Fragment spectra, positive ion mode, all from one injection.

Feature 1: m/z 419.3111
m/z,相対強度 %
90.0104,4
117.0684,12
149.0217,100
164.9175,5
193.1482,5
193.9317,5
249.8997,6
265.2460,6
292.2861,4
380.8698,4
Ion formula probably C26H43O4+. Likely class: Benzene and substituted derivatives. Observed at 36.5 min.
Annotated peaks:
  117.0684 C9H9+
  149.0217 C8H5O3+
Possible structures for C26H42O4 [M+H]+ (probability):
  Diisononyl phthalate, CC(C)CCCCCCOC(=O)c1ccccc1C(=O)OCCCCCCC(C)C 0.15
  not listed 0.85

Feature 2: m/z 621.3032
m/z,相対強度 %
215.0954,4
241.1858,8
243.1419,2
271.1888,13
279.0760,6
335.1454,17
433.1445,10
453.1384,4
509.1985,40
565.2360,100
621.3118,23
The ion is C33H51O7P2+. This scan alone may not settle the call. Some main peaks are unassigned, so the spectrum may be mixed. Observed at 38.1 min.

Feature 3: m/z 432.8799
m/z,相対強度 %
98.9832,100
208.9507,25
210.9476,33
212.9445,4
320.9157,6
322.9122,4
Likely inorganic or metal-containing ion. Observed at 36.2 min.

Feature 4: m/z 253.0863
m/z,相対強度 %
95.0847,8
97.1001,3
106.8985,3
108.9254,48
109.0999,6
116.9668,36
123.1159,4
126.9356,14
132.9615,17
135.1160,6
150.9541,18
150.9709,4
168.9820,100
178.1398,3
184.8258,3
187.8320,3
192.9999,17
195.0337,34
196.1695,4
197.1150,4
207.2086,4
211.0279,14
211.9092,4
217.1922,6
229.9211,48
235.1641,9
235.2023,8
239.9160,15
By mass alone: 109.0999 C8H13+, 95.0847 C7H11+. Observed at 36.1 min.

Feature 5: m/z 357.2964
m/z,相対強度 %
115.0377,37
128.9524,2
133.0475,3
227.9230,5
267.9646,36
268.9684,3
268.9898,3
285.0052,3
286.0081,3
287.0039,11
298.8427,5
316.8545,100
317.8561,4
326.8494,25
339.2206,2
Ion formula probably C21H41O4+. Some main peaks are unassigned, so the spectrum may be mixed. Observed at 35.8 min.

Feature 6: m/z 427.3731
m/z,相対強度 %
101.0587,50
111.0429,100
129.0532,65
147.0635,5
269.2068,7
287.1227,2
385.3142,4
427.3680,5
Likely formula C26H50O4 ([M+H]+, ion C26H51O4+). Observed at 37.0 min.
Annotated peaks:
  101.0587 C5H9O2+
  111.0429 C6H7O2+
  129.0532 C6H9O3+
  147.0635 C6H11O4+
Possible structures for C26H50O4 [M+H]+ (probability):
  bis(8-methylnonyl) hexanedioate, CC(C)CCCCCCCOC(=O)CCCCC(=O)OCCCCCCCC(C)C 0.21
  didecyl hexanedioate, CCCCCCCCCCOC(=O)CCCCC(=O)OCCCCCCCCCC 0.08
  bis(5-methyl-2-propan-2-ylhexyl) hexanedioate, CC(C)CCC(COC(=O)CCCCC(=O)OCC(CCC(C)C)C(C)C)C(C)C 0.03
  not listed 0.68

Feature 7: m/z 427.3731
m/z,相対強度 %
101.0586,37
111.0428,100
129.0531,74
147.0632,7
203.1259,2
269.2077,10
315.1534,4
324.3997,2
Likely formula C26H50O4 ([M+H]+, ion C26H51O4+). Observed at 35.8 min.
Annotated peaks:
  101.0586 C5H9O2+
  111.0428 C6H7O2+
  129.0531 C6H9O3+
  147.0632 C6H11O4+
  269.2077 C16H29O3+
Possible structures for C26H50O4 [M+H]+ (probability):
  bis(8-methylnonyl) hexanedioate, CC(C)CCCCCCCOC(=O)CCCCC(=O)OCCCCCCCC(C)C 0.21
  didecyl hexanedioate, CCCCCCCCCCOC(=O)CCCCC(=O)OCCCCCCCCCC 0.08
  bis(5-methyl-2-propan-2-ylhexyl) hexanedioate, CC(C)CCC(COC(=O)CCCCC(=O)OCC(CCC(C)C)C(C)C)C(C)C 0.03
  not listed 0.68

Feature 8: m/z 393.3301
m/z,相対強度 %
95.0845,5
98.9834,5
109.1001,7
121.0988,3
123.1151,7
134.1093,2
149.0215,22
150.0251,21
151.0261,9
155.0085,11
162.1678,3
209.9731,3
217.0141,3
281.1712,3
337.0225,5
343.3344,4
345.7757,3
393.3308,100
By mass alone: 123.1151 C9H15+, 109.1001 C8H13+, 95.0845 C7H11+. Observed at 37.5 min.

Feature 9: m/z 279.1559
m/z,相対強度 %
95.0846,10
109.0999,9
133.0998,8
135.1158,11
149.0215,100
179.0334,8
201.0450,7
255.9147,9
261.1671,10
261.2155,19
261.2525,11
Ion formula probably C16H23O4+. Likely class: Benzene and substituted derivatives. Observed at 36.3 min.
Annotated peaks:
  95.0846 C7H11+
  109.0999 C8H13+
  133.0998 C10H13+
  135.1158 C10H15+
  149.0215 C8H5O3+
Possible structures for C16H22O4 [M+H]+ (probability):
  Dibutyl phthalate, CCCCOC(=O)c1ccccc1C(=O)OCCCC 0.13
  not listed 0.87

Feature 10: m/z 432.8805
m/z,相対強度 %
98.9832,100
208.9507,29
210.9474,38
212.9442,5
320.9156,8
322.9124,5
Likely inorganic or metal-containing ion. Observed at 37.3 min.

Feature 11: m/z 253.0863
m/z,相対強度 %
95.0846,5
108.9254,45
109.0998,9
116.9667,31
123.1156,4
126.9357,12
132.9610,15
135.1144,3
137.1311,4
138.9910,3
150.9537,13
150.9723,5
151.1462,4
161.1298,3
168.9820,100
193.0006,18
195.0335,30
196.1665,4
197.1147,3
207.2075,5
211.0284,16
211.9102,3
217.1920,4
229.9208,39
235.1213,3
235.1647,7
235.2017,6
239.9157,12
By mass alone: 109.0998 C8H13+, 95.0846 C7H11+. Observed at 37.2 min.

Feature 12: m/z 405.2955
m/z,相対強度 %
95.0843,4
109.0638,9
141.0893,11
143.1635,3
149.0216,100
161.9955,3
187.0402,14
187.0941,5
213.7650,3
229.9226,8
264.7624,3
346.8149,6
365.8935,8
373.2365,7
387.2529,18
Tentative formulas, best first: C25H41O4+ (44% of fragment height). If right, neutral C25H40O4, [M+H]+. If C25H41O4+: fragments: 187.0941 C9H15O4+, 149.0216 C8H5O3+, 141.0893 C8H13O2+, 109.0638 C7H9O+. Observed at 36.8 min.

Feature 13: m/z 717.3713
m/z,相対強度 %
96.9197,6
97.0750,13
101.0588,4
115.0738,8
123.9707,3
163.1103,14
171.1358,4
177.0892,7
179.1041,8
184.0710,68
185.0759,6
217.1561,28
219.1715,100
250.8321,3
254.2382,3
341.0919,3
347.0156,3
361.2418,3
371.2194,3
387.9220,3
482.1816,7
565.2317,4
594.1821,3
By mass alone: 163.1103 C11H15O+, 115.0738 C6H11O2+, 97.0750 C5H9N2+. Observed at 37.8 min.

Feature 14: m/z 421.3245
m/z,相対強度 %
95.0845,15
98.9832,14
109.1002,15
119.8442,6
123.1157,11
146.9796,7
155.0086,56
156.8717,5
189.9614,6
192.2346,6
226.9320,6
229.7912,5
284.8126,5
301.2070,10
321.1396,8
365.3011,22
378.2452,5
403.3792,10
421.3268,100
By mass alone: 123.1157 C9H15+, 109.1002 C8H13+, 95.0845 C7H11+. Observed at 35.9 min.

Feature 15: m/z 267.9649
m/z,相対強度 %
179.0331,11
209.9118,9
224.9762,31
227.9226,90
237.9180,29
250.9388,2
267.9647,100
Likely inorganic or metal-containing ion. Observed at 36.4 min.

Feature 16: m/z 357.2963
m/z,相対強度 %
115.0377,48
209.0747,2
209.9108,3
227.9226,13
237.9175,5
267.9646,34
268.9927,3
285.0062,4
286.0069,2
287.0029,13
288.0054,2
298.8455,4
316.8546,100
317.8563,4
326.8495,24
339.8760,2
Ion formula probably C21H41O4+. Some main peaks are unassigned, so the spectrum may be mixed. Observed at 36.9 min.

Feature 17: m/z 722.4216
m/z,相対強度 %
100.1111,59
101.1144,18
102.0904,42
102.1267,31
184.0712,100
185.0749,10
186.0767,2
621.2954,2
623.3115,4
By mass alone: 102.1267 C6H16N+, 102.0904 C5H12NO+, 100.1111 C6H14N+. Observed at 38.0 min.

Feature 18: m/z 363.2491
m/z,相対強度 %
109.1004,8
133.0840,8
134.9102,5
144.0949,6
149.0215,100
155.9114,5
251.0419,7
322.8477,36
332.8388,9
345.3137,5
Tentatively Diheptyl phthalate, CCCCCCCOC(=O)c1ccccc1C(=O)OCCCCCCC or a related isomer (C22H34O4, [M+H]+). Observed at 36.4 min.
Annotated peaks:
  109.1004 C8H13+
  149.0215 C8H5O3+

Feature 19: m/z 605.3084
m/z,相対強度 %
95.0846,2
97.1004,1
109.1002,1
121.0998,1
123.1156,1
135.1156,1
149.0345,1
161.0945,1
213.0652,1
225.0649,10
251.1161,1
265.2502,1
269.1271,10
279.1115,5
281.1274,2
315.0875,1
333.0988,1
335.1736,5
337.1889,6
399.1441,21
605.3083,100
Likely formula C33H50O6P2 ([M+H]+, ion C33H51O6P2+). Likely class: Benzene and substituted derivatives. Observed at 36.8 min.
Annotated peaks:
  95.0846 C7H11+
  97.1004 C7H13+
  109.1002 C8H13+
  161.0945 C11H13O+
  225.0649 C11H14O3P+
  269.1271 C14H22O3P+
  279.1115 C15H20O3P+
  281.1274 C15H22O3P+
  335.1736 C19H28O3P+
  337.1889 C19H30O3P+
  399.1441 C19H29O5P2+
  605.3083 C33H51O6P2+ (precursor)
Possible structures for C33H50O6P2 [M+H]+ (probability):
  Bis (2,4-di-tert-butylphenyl) pentaerythritol diphosphite, CC(C)(C)c1ccc(OP2OCC3(CO2)COP(Oc2ccc(C(C)(C)C)cc2C(C)(C)C)OC3)c(C(C)(C)C)c1 0.30
  CC(C)Cc1ccc(OP2OCC3(CO2)COP(Oc2ccc(C(C)(C)C)cc2C(C)(C)C)OC3)c(C(C)(C)C)c1 0.04
  not listed 0.66

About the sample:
Species: Homo sapiens
Instrument: LTQ Orbitrap Velos
Time: 24 h
Material: cultured lung cells, lipid extract
Treatment: pandemic H1N1 influenza virus (Cal04)
Method: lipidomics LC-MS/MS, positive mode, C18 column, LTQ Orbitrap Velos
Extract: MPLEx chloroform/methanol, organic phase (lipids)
Strain: Calu-3
Data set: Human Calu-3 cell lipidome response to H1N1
